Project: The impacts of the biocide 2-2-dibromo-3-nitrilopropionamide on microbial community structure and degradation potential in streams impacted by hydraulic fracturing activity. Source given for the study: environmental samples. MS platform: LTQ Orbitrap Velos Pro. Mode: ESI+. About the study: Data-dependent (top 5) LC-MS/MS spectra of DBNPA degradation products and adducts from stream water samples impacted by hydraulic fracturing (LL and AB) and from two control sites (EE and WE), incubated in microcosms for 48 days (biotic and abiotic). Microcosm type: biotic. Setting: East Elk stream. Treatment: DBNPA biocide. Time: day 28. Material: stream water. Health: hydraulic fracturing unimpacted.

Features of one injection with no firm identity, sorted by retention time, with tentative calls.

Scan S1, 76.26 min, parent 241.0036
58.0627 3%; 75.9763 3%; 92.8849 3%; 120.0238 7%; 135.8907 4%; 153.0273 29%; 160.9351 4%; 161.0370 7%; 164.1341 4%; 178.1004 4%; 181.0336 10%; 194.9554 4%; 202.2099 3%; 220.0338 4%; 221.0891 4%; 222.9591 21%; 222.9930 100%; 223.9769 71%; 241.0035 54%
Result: Losses from the precursor: NH3 to 223.9769, H2O to 222.9930.

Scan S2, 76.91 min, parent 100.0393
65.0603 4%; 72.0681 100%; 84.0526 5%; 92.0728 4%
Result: Tentative composition C4H6NO2+. Much of the strong signal is not assigned to this ion.

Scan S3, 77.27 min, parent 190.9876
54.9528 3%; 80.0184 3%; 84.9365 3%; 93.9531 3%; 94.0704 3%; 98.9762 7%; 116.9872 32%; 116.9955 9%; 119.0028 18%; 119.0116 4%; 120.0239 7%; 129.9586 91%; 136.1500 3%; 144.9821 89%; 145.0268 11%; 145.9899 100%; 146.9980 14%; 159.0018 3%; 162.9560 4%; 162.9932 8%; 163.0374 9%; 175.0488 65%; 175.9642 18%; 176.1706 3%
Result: Reads as iron adduct ion (FeC4H9NO4+).

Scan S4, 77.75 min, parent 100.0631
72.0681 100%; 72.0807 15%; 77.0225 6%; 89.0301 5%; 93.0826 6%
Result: Losses from the precursor: CO to 72.0681.

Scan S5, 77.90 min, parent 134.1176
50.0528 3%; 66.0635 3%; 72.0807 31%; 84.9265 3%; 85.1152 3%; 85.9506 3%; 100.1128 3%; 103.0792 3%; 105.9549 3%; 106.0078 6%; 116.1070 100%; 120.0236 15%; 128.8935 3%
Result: Tentative composition C6H16NO2+. The call may need more than this one scan.
Annotated peaks: 72.0807 C4H10N+; 116.1070 C6H14NO+

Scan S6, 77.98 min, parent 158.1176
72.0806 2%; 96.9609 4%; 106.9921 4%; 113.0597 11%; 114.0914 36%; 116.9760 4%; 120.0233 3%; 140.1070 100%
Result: Tentative composition C8H16NO2+. The call may need more than this one scan.
Annotated peaks: 113.0597 C6H9O2+; 114.0914 C6H12NO+; 140.1070 C8H14NO+

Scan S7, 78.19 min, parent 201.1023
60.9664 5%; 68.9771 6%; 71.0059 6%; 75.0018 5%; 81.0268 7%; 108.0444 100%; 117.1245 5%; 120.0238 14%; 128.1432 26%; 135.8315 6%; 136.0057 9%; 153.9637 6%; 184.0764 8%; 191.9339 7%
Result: Tentatively 4,4`-Oxydianiline, Nc1ccc(Oc2ccc(N)cc2)cc1 (C12H12N2O, [M+H]+). The call may need more than this one scan.
Annotated peaks: 108.0444 C6H6NO+; 184.0764 C12H10NO+
Chance of each structure for C12H12N2O [M+H]+: 4,4`-Oxydianiline, Nc1ccc(Oc2ccc(N)cc2)cc1, p=0.65; not listed, p=0.35

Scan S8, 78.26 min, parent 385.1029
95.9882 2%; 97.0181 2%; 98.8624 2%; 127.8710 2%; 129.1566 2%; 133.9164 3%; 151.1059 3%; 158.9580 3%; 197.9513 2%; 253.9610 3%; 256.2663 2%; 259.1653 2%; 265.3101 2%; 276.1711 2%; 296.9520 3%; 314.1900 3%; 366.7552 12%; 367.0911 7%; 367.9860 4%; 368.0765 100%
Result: Losses from the precursor: NH3 to 368.0765. Tentative formulas, best first: C12H22N2O10P+ (40% of fragment height).

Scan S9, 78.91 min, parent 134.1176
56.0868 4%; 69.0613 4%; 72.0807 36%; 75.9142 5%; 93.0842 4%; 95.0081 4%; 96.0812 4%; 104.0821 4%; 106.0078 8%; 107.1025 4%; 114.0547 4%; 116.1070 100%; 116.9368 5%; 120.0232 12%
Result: Tentative composition C6H16NO2+. The call may need more than this one scan.
Annotated peaks: 72.0807 C4H10N+; 116.1070 C6H14NO+
